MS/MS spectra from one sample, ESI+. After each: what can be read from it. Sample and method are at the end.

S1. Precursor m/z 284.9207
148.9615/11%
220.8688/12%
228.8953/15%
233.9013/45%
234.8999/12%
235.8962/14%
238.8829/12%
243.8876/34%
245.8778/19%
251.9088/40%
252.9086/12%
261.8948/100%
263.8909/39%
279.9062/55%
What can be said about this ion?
Likely inorganic or metal-containing ion. Observed at 422 s.

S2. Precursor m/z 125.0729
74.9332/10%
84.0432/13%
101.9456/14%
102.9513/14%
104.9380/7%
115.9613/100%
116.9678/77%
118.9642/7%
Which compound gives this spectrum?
Likely inorganic or metal-containing ion. This scan alone may not settle the call. Observed at 448 s.

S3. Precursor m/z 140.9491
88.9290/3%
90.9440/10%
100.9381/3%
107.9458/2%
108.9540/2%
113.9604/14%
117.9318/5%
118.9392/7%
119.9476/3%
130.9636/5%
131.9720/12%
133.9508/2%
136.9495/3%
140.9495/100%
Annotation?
Likely inorganic or metal-containing ion. Observed at 457 s.

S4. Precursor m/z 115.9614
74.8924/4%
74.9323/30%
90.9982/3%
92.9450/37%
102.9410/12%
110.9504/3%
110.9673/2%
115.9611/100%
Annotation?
Likely inorganic or metal-containing ion. This scan alone may not settle the call. Observed at 448 s.

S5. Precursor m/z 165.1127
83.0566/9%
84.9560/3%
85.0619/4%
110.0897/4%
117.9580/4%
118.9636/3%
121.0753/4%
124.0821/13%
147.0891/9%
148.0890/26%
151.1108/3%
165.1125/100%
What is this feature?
Ion formula C8H13N4+; adduct and structure open. This scan alone may not settle the call. Observed at 450 s.

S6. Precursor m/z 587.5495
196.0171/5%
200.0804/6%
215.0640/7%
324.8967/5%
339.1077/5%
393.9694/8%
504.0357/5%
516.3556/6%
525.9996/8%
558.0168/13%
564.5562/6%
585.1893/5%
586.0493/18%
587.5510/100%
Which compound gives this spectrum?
Ion formula C36H72N2NaO2+; adduct and structure open. Another ion of the same compound would help confirm this. Observed at 442 s.

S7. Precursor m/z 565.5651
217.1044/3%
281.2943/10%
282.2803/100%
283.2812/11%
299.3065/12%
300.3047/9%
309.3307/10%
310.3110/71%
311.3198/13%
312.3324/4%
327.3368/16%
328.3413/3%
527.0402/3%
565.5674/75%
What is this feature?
[M+H]+ of C36H72N2O2; probably N-[2-(hexadecanoylamino)ethyl]octadecanamide, CCCCCCCCCCCCCCCCCC(=O)NCCNC(=O)CCCCCCCCCCCCCCC or a near isomer. Observed at 440 s.
Peaks: 565.5674: C36H73N2O2+ (precursor); 327.3368: C20H43N2O+; 310.3110: C20H40NO+; 299.3065: C18H39N2O+; 282.2803: C18H36NO+; 281.2943: C18H37N2+
Ranked candidates for C36H72N2O2 [M+H]+: N-[2-(hexadecanoylamino)ethyl]octadecanamide, CCCCCCCCCCCCCCCCCC(=O)NCCNC(=O)CCCCCCCCCCCCCCC (71%); none of these (29%)

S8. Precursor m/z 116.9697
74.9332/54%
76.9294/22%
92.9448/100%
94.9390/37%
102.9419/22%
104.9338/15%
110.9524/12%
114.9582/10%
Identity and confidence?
Likely inorganic or metal-containing ion. Observed at 435 s.

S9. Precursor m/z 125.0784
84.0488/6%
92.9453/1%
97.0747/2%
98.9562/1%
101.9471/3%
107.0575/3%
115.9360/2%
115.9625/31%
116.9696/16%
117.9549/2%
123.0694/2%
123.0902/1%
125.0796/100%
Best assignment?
Likely inorganic or metal-containing ion. Observed at 448 s.

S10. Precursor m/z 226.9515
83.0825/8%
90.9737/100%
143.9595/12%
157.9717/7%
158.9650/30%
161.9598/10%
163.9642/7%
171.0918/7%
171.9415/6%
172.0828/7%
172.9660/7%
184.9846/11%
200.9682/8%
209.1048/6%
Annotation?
Probably not a sample metabolite as such: salt cluster ion, C3HO4F3Na3+. Observed at 450 s.

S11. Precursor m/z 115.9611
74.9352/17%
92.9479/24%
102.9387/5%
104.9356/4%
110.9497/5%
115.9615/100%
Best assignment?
Likely inorganic or metal-containing ion. This scan alone may not settle the call. Observed at 423 s.

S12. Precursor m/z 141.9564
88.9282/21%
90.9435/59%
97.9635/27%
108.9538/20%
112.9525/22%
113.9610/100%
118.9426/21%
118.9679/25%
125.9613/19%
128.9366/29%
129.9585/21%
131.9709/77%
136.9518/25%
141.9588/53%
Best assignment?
Likely inorganic or metal-containing ion. Observed at 451 s.

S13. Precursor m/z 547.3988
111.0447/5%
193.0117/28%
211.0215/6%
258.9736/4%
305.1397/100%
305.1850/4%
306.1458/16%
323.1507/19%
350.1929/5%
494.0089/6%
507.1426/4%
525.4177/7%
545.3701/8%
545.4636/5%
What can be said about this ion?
Likely formula C33H54O6 ([M+H]+, ion C33H55O6+). Class: Benzene and substituted derivatives. Observed at 429 s.
Peaks: 323.1507: C17H23O6+; 305.1397: C17H21O5+; 211.0215: C9H7O6+; 193.0117: C9H5O5+; 111.0447: C6H7O2+
Ranked candidates for C33H54O6 [M+H]+: Tris(2-ethylhexyl)trimellitate, CCCCC(CC)COC(=O)c1ccc(C(=O)OCC(CC)CCCC)c(C(=O)OCC(CC)CCCC)c1 (38%); trioctyl benzene-1,2,4-tricarboxylate, CCCCCCCCOC(=O)c1ccc(C(=O)OCCCCCCCC)c(C(=O)OCCCCCCCC)c1 (23%); CCCCCC(C)COC(=O)c1ccc(C(=O)OCCC(C)CCCC)c(C(=O)OCCCCC(C)CC)c1 (5%); none of these (34%)

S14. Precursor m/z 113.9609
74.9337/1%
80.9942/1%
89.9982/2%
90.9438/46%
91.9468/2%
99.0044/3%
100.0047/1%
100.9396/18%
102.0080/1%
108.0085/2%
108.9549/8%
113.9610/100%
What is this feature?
Likely inorganic or metal-containing ion. Observed at 452 s.

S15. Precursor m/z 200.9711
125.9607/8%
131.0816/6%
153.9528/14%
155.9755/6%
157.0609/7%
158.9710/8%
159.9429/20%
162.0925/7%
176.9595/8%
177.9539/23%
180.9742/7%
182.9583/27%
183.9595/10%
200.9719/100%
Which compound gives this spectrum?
Likely inorganic or metal-containing ion. This scan alone may not settle the call. Observed at 446 s.

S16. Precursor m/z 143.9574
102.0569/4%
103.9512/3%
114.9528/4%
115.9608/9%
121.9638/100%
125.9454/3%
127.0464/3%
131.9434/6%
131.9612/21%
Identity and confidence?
Likely inorganic or metal-containing ion. This scan alone may not settle the call. Observed at 450 s.

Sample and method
Sample origin: Homo sapiens
MS platform: maXis
This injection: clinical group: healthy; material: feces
Dataset: DrugMetabolism
Tags: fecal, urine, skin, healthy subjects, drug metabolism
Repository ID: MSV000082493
